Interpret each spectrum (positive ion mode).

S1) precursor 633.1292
dominant (above 70% of base peak):
190.0318 [C10H8NOS+]
major (30-70%):
191.0397 [C10H9NOS+•], 205.0428 [C10H9N2OS+], 394.0674
minor (10-30%):
137.0054 [C7H5OS+], 208.0424 [C10H10NO2S+], 217.0429, 243.0583, 379.0571, 395.0544, 601.1024 [C30H25N4O4S3+ loss of CH4O]
trace (below 10%):
120.0442, 173.0706 [C10H9N2O+], 178.0321 [C9H8NOS+], 218.0509, 222.0582, 259.0113 [C11H7N4S2+], 367.0572, 396.0839, 583.0898 [C30H23N4O3S3+ loss of CH6O2], 584.0756 [C30H22N3O4S3+ loss of CH7NO]
-> Best ion formula, uncertain: C31H29N4O5S3+. Elutes at 5.6 min.

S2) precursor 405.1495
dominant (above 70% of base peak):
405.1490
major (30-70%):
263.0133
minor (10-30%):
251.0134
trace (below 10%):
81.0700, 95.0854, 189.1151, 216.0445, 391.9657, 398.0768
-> Fragments with one fitting formula: 95.0854 C7H11+, 81.0700 C6H9+. Ranked ion formulas (unconfirmed): C16H25N2O10+ (84% of fragment height); C22H27Cl2N2O+ (84% of fragment height). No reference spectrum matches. Elutes at 5.6 min.

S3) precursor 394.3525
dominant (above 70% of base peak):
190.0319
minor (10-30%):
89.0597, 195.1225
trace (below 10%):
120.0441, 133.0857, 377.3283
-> The ion is C21H48NO5+. A better scan would help confirm this. Much of the strong signal is not assigned to this ion. Elutes at 5.6 min.

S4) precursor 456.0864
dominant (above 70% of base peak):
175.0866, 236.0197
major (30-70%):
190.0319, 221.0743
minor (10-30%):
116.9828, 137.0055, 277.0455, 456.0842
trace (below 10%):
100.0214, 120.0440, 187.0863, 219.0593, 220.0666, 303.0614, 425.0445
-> Ranked ion formulas (unconfirmed): C21H18N3O7S+ (94% of fragment height). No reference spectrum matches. Elutes at 5.6 min.

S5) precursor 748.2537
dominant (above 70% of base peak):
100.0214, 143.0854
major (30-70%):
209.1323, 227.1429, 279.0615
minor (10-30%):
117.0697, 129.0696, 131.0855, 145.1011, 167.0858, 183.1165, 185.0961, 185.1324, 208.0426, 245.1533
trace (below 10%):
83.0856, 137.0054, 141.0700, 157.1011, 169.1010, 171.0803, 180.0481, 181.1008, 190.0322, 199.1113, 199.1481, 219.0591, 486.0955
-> Fragments with one fitting formula: 169.1010 C13H13+, 157.1011 C12H13+, 145.1011 C11H13+, 143.0854 C11H11+, 131.0855 C10H11+, 129.0696 C10H9+, 117.0697 C9H9+. Formula: undetermined. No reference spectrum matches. Elutes at 5.7 min.

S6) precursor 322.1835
dominant (above 70% of base peak):
322.1832 [precursor]
minor (10-30%):
237.0815 [C12H15NO2S+•], 279.1282 [C15H21NO2S+•]
trace (below 10%):
177.0364 [C10H9OS+], 208.0424 [C10H10NO2S+], 209.0490, 218.1175 [C13H16NO2+], 223.0666, 234.0939 [C13H16NOS+ loss of C5H12O], 260.1634 [C16H22NO2+ loss of C2H6S], 265.1135, 289.2036
-> Best ion formula, uncertain: C18H28NO2S+. Elutes at 5.7 min.

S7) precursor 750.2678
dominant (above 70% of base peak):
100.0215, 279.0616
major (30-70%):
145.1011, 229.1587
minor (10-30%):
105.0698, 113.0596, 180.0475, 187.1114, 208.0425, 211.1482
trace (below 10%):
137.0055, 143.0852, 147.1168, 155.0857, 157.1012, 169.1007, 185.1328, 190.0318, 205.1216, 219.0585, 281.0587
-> Fragments with one fitting formula: 169.1007 C13H13+, 145.1011 C11H13+, 143.0852 C11H11+, 113.0596 C6H9O2+, 105.0698 C8H9+. Formula: undetermined. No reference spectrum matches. Elutes at 5.7 min.

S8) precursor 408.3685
dominant (above 70% of base peak):
89.0597
major (30-70%):
133.0858, 195.1224 [C8H19O5+]
minor (10-30%):
85.1014 [C6H13+], 177.1124, 391.3430 [C22H47O5+ loss of NH3]
trace (below 10%):
97.1015 [C7H13+], 99.1173, 107.0698 [C4H11O3+], 142.1337, 151.0971 [C6H15O4+], 175.0829
-> Tentatively 2-[2-[2-(2-tetradecoxyethoxy)ethoxy]ethoxy]ethanol, CCCCCCCCCCCCCCOCCOCCOCCOCCO or a related isomer (C22H46O5, [M+NH4]+). Elutes at 5.7 min.
Structure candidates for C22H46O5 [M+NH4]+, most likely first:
- 2-[2-[2-(2-tetradecoxyethoxy)ethoxy]ethoxy]ethanol, CCCCCCCCCCCCCCOCCOCCOCCOCCO (0.68)
- none of these (0.32)

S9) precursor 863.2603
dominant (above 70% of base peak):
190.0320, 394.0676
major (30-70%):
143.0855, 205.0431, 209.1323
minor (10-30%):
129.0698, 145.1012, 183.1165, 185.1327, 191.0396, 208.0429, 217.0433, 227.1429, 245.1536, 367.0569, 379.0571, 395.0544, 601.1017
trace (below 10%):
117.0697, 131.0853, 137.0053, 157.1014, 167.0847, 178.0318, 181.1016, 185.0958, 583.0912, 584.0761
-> Fragments with one fitting formula: 145.1012 C11H13+, 143.0855 C11H11+, 131.0853 C10H11+, 129.0698 C10H9+, 117.0697 C9H9+. Formula: undetermined. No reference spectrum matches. Elutes at 5.8 min.

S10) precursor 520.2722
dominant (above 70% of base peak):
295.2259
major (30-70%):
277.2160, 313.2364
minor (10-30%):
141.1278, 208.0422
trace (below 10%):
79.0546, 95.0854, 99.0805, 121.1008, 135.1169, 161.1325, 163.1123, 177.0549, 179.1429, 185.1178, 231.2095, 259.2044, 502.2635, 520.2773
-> Ranked ion formulas (unconfirmed): C28H42NO6S+ (97% of fragment height). The first would be C28H41NO6S as [M+H]+. Assuming C28H42NO6S+: assigned ions: 502.2635 C28H40NO5S+, 313.2364 C18H33O4+, 295.2259 C18H31O3+, 277.2160 C18H29O2+, 259.2044 C18H27O+, 208.0422 C10H10NO2S+, 177.0549 C10H9O3+, 163.1123 C11H15O+, 161.1325 C12H17+, 141.1278 C9H17O+, 135.1169 C10H15+, 99.0805 C6H11O+, 95.0854 C7H11+. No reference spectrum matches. Elutes at 5.8 min.

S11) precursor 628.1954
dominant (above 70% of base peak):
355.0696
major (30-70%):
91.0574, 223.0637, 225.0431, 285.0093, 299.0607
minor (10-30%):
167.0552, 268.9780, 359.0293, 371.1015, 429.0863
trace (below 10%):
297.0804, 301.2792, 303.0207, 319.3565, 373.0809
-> Reads as siloxane background ion. Elutes at 5.8 min.

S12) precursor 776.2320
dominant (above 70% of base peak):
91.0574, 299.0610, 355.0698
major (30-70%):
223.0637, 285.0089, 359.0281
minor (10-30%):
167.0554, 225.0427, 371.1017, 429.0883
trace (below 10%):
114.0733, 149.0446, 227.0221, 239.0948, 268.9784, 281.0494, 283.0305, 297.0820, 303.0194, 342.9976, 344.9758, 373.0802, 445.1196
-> Reads as siloxane background ion. Elutes at 6.2 min.

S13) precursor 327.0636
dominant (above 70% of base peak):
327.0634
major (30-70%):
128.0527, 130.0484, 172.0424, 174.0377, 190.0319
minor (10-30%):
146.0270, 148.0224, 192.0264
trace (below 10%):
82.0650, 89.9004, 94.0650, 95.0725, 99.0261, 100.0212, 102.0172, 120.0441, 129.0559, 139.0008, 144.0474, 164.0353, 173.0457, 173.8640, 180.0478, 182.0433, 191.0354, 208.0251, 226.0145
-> Fragments with one fitting formula: 94.0650 C6H8N+, 82.0650 C5H8N+. Formula: undetermined. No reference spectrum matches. Elutes at 6.3 min.

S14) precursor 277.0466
dominant (above 70% of base peak):
100.0215 [C4H6NS+]
major (30-70%):
277.0471 [precursor]
minor (10-30%):
178.0319 [C9H8NOS+ loss of C4H5NS]
trace (below 10%):
218.1049, 218.1298, 219.9882 [C10H6NOS2+ loss of C3H7N]
-> Best ion formula, uncertain: C13H13N2OS2+. Elutes at 7.7 min.

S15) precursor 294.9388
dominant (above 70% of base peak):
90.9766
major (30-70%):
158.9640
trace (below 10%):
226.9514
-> Reads as inorganic or metal-containing ion. Elutes at 7.7 min.

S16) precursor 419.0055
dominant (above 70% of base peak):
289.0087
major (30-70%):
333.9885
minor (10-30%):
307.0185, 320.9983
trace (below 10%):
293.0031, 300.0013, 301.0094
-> Likely iron adduct ion: FeC17H15O9+. Elutes at 7.9 min.

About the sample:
Organism: Pseudomonas
MS platform: Q Exactive
Study design: Bioactivity-guided fractionation of a crude Pseudomonas extract. The extract was separated by solid-phase extraction steps and numbered fractions, which were analysed by LC-MS/MS.
Fraction: 7
Title: Fractions Pseudomonas
Accession: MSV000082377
